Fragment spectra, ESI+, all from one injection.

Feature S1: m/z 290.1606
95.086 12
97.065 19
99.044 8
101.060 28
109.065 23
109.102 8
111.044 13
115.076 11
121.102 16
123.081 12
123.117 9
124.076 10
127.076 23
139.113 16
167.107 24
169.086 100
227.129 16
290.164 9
Ion C13H24NO6+, likely [M+NH4]+ of C13H20O6; structure open. Eluted at 259 s.
Assigned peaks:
- 95.086 C7H11+
- 97.065 C6H9O+
- 99.044 C5H7O2+
- 101.060 C5H9O2+
- 109.065 C7H9O+
- 109.102 C8H13+
- 111.044 C6H7O2+
- 115.076 C6H11O2+
- 121.102 C9H13+
- 123.117 C9H15+
- 127.076 C7H11O2+
- 139.113 C9H15O+
- 167.107 C10H15O2+
- 169.086 C9H13O3+
- 227.129 C12H19O4+ loss of CH5NO2
- 290.164 C13H24NO6+ (precursor)
Ranked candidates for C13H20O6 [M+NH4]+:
- 6,8-dioxotridecanedioic acid, O=C(O)CCCCC(=O)CC(=O)CCCCC(=O)O 5%
- CCC1CC(=O)OC(C)CC(=O)OC(C)CC(=O)O1 3%
- CC(C)(CC(=O)CC(=O)CC(C)(C)C(=O)O)C(=O)O (in silico) 3%
- not listed 89%

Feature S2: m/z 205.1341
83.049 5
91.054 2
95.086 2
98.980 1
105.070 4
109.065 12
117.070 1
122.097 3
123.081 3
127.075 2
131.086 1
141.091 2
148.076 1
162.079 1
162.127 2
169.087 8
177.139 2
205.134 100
Ion C12H17N2O+, likely [M+H]+ of C12H16N2O; structure open. Eluted at 248 s.
Assigned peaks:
- 83.049 C5H7O+
- 91.054 C7H7+
- 95.086 C7H11+
- 105.070 C8H9+
- 109.065 C7H9O+ loss of C5H8N2
- 117.070 C9H9+ loss of C3H8N2O
- 122.097 C8H12N+ loss of C4H5NO
- 131.086 C10H11+ loss of C2H6N2O
- 148.076 C9H10NO+ loss of C3H7N
- 162.079 C9H10N2O+•
- 162.127 C11H16N+ loss of HNCO
- 177.139 C11H17N2+ loss of CO
- 205.134 C12H17N2O+ (precursor)

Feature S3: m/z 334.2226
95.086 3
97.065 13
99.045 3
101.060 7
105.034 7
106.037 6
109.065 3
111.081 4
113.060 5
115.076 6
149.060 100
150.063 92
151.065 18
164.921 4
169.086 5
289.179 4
Ion formula probably C16H32NO6+. This spectrum alone may not be enough to confirm it. Eluted at 316 s.
Assigned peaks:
- 97.065 C6H9O+
- 101.060 C5H9O2+
- 105.034 C7H5O+
- 111.081 C7H11O+
- 113.060 C6H9O2+
- 115.076 C6H11O2+
- 149.060 C9H9O2+
- 169.086 C9H13O3+

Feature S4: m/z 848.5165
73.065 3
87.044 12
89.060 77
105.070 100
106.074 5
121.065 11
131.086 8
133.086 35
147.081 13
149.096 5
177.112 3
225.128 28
Ion C46H74NO13+, likely [M+NH4]+ of C46H70O13; structure open. Eluted at 360 s.
Assigned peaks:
- 87.044 C4H7O2+
- 105.070 C8H9+
- 121.065 C8H9O+
- 131.086 C10H11+
- 147.081 C10H11O+
- 149.096 C10H13O+
- 225.128 C16H17O+
Ranked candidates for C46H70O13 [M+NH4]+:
- CC(OCCOCCOCCOCCOCCOCCOCCOCCOCCOCCOCCOCCOc1ccc(C(C)c2ccccc2)cc1)c1ccccc1 (in silico) 11%
- not listed 89%

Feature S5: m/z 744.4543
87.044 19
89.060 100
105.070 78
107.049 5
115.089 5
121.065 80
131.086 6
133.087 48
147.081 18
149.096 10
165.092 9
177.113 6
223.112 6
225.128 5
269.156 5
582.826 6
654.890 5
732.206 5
Ion C38H66NO13+, likely [M+NH4]+ of C38H62O13; structure open. Eluted at 308 s.
Assigned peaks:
- 87.044 C4H7O2+
- 89.060 C4H9O2+
- 105.070 C8H9+
- 107.049 C7H7O+
- 121.065 C8H9O+
- 131.086 C10H11+
- 133.087 C6H13O3+
- 147.081 C10H11O+
- 149.096 C10H13O+
- 165.092 C10H13O2+
- 177.113 C8H17O4+
- 223.112 C16H15O+
- 225.128 C16H17O+

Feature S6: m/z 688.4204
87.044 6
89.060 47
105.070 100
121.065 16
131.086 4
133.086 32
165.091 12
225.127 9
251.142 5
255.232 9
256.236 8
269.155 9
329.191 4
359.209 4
Small ions: 133.086 C6H13O3+, 121.065 C8H9O+, 105.070 C8H9+, 89.060 C4H9O2+, 87.044 C4H7O2+. Often a marker: 133.086 (polyethylene glycol unit), 89.060 (polyethylene glycol unit); isomers are possible. No confident formula. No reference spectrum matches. Eluted at 405 s.

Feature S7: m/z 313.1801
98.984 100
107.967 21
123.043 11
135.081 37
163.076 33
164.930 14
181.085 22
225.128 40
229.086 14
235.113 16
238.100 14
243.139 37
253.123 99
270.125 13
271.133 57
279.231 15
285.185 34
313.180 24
Ion C20H25O3+, likely [M+H]+ of C20H24O3; structure open. Eluted at 340 s.
Assigned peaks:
- 135.081 C9H11O+
- 163.076 C10H11O2+
- 225.128 C16H17O+ loss of C4H8O2
- 229.086 C14H13O3+ loss of C6H12
- 235.113 C17H15O+ loss of C3H10O2
- 238.100 C16H14O2+•
- 243.139 C16H19O2+ loss of C4H6O
- 253.123 C17H17O2+ loss of C3H8O
- 270.125 C17H18O3+•
- 271.133 C17H19O3+ loss of C3H6
- 285.185 C19H25O2+ loss of CO
- 313.180 C20H25O3+ (precursor)

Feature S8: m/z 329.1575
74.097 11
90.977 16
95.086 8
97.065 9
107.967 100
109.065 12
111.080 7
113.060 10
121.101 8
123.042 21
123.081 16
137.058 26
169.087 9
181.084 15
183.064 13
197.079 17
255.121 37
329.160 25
Small ions: 113.060 C6H9O2+, 111.080 C7H11O+, 109.065 C7H9O+, 97.065 C6H9O+, 95.086 C7H11+, 74.097 C4H12N+. No confident formula. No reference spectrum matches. Eluted at 478 s.

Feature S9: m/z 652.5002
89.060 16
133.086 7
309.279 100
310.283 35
Tentatively CCCCCCCCC=CCCCCCCCC(=O)OCCOCCOCCOCCOCCOCCOCCOCCO or a related isomer (C34H66O10, [M+NH4]+). Class: Fatty Acyls. Eluted at 448 s.
Assigned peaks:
- 309.279 C20H37O2+
Ranked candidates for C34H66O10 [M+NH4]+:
- CCCCCCCCC=CCCCCCCCC(=O)OCCOCCOCCOCCOCCOCCOCCOCCO 59%
- not listed 41%

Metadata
Organism: Homo sapiens
Mass spectrometer: Q Exactive
Method: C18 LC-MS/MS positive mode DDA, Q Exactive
Treatment: peroxymonosulfate bleaching
Material: tooth crown (enamel and dentin)
Study: phase 3 300 human teeth samples
Keywords: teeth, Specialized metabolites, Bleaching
